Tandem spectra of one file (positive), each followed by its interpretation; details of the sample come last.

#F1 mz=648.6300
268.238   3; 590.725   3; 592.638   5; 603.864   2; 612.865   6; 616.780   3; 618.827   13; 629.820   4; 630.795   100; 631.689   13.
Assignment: Reads as inorganic or metal-containing ion. (p = 0.65). It comes off at 3889 s.

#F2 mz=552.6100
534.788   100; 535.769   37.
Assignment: Reads as inorganic or metal-containing ion. A better scan would help confirm this. (p = 0.78). It comes off at 3876 s.

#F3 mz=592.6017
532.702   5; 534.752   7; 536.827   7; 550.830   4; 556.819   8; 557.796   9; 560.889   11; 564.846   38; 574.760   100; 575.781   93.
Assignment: Ion formula C39H78NO2+; adduct and structure open. A better scan would help confirm this. It comes off at 3871 s.

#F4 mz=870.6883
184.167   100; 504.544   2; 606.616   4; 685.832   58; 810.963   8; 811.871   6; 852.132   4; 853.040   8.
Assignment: Best ion formula, uncertain: C50H97NO8P+. A better scan would help confirm this. Some main peaks are unassigned, so the spectrum may be mixed. It comes off at 3885 s.

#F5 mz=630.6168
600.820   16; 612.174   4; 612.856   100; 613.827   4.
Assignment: Ion formula C42H80NO2+; adduct and structure open. A better scan would help confirm this. Some main peaks are unassigned, so the spectrum may be mixed. It comes off at 3887 s.

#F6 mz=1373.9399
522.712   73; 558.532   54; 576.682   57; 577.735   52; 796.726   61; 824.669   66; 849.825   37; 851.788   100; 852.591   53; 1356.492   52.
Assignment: Best ion formula, uncertain: C75H139O17P2+. Another ion of the same compound would help confirm this. Some main peaks are unassigned, so the spectrum may be mixed. It comes off at 3890 s.

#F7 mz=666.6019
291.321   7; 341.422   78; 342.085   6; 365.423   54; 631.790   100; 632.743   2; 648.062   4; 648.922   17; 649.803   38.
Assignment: Ion formula C41H80NO5+; adduct and structure open. A better scan would help confirm this. Some main peaks are unassigned, so the spectrum may be mixed. It comes off at 3879 s.

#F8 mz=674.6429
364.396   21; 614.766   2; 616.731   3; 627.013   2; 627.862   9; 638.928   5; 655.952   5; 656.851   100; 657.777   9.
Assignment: Reads as inorganic or metal-containing ion. (p = 0.65). It comes off at 3874 s.

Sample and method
Organism: Homo sapiens
MS platform: LTQ Orbitrap Velos
Study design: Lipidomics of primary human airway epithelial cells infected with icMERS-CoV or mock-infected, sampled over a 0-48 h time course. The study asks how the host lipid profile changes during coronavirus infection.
Material: primary human airway epithelial cells
Method: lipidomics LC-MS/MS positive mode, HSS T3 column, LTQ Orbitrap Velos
Time: 0 h
Treatment: icMERS-CoV infection
Project: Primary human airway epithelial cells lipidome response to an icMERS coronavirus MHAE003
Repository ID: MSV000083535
